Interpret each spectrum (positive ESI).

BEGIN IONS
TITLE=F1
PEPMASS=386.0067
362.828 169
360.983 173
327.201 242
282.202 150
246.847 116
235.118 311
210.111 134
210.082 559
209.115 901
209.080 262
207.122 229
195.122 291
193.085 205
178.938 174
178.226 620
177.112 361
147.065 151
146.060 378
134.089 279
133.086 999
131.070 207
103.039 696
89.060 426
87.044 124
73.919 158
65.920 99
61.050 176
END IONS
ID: Fragments with one fitting formula: 133.086 C6H13O3+, 131.070 C6H11O3+, 103.039 C4H7O3+, 89.060 C4H9O2+. Often a marker: 133.086 (polyethylene glycol unit), 89.060 (polyethylene glycol unit); isomers are possible. CE 15.

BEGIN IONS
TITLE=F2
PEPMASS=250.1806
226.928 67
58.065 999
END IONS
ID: [M+H]+ of C15H23NO2, probably N,O-Desmethyltramadol, CN(C)CC1CCCCC1(O)c1cccc(O)c1. Confidence 0.70. CE 30.
Peak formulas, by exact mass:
  58.065 C3H8N+ dimethyliminium
Possible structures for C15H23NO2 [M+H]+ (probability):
  N,O-Desmethyltramadol, CN(C)CC1CCCCC1(O)c1cccc(O)c1 0.70
  none of these 0.30

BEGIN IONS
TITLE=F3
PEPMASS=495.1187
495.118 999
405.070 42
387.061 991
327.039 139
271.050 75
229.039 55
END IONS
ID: Tentative formulas, best first: C20H23N4O9S+ (score 0.11, explains 44%). CE 10.

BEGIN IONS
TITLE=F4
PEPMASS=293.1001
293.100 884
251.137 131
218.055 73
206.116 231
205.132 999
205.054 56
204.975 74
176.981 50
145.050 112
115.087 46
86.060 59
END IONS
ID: Fragments with one fitting formula: 145.050 C6H9O4+, 86.060 C4H8NO+. CE 30.

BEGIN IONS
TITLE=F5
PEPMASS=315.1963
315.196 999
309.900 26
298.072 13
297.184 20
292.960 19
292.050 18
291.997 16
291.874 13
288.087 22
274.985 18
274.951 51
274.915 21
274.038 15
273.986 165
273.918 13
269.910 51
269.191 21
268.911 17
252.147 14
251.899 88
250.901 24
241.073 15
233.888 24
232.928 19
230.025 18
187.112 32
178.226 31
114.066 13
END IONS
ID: Tentative composition C20H27O3+. This scan alone may not settle the call. CE 10.

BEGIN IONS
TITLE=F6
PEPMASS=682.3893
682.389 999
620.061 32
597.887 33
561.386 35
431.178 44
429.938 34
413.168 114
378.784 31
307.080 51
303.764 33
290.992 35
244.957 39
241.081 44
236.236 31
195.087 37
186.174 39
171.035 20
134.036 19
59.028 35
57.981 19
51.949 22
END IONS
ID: Ion C30H52N9O9+, likely [M+H]+ of C30H51N9O9; structure open. This scan alone may not settle the call. Confidence 0.82. CE 10.
Peak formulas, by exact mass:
  134.036 C6H4N3O+
  195.087 C7H15O6+
  307.080 C11H11N6O5+
  413.168 C17H25N4O8+
  431.178 C17H27N4O9+
  682.389 C30H52N9O9+ (precursor)

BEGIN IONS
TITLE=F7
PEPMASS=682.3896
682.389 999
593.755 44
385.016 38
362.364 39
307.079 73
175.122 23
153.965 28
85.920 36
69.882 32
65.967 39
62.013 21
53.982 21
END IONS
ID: Composition C30H52N9O9+; not identified further. This scan alone may not settle the call. CE 10.

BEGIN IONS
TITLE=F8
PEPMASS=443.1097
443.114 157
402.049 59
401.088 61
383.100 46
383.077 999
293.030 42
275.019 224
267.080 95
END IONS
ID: Tentative formulas, best first: C21H19N2O9+ (score 0.18, explains 63%). CE 10.

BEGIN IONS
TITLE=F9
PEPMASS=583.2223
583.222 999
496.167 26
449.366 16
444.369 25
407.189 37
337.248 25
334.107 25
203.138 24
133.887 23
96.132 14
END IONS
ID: Composition C22H40NaO16+; not identified further. This ion alone may not settle the call. CE 10.

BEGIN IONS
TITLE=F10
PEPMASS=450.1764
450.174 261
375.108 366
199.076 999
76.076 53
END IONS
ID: Tentative formulas, best first: C22H28NO9+ (score 0.82, explains 64%). If C22H28NO9+: fragments: 375.108 C19H19O8+, 199.076 C13H11O2+. CE 10.

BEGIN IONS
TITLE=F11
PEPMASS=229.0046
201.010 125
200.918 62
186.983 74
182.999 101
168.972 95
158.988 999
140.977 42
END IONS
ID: Mass differences fit CO to 201.010, CH2O2 to 182.999. CE 30.

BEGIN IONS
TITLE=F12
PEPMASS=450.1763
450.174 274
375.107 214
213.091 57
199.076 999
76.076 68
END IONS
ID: Tentative formulas, best first: C22H28NO9+ (score 0.81, explains 59%). If C22H28NO9+: peaks explained: 375.107 C19H19O8+, 213.091 C14H13O2+, 199.076 C13H11O2+. CE 10.

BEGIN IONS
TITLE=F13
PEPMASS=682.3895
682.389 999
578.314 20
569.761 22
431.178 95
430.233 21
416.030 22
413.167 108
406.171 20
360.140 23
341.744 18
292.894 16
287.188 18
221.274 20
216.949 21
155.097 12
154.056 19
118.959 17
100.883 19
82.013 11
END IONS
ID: Ion C30H52N9O9+, likely [M+H]+ of C30H51N9O9; structure open. This scan alone may not settle the call. Confidence 0.82. CE 10.
Peak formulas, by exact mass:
  287.188 C16H23N4O+
  360.140 C14H22N3O8+
  413.167 C17H25N4O8+
  431.178 C17H27N4O9+
  682.389 C30H52N9O9+ (precursor)

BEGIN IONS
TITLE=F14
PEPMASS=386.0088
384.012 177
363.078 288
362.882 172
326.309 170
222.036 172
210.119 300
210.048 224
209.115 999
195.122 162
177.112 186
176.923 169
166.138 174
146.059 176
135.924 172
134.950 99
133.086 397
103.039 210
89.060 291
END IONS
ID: Fragments with one fitting formula: 133.086 C6H13O3+, 103.039 C4H7O3+, 89.060 C4H9O2+. Often a marker: 133.086 (polyethylene glycol unit), 89.060 (polyethylene glycol unit); isomers are possible. CE 15.

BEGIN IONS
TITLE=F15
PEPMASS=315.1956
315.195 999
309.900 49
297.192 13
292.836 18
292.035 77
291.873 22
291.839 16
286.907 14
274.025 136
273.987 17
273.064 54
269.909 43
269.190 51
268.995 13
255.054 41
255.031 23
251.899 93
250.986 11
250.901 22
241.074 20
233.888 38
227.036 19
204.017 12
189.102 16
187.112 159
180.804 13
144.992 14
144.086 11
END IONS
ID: Ion C20H27O3+, likely [M+H]+ of C20H26O3; structure open. CE 15.

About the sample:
Source given for the study: Homo sapiens
Data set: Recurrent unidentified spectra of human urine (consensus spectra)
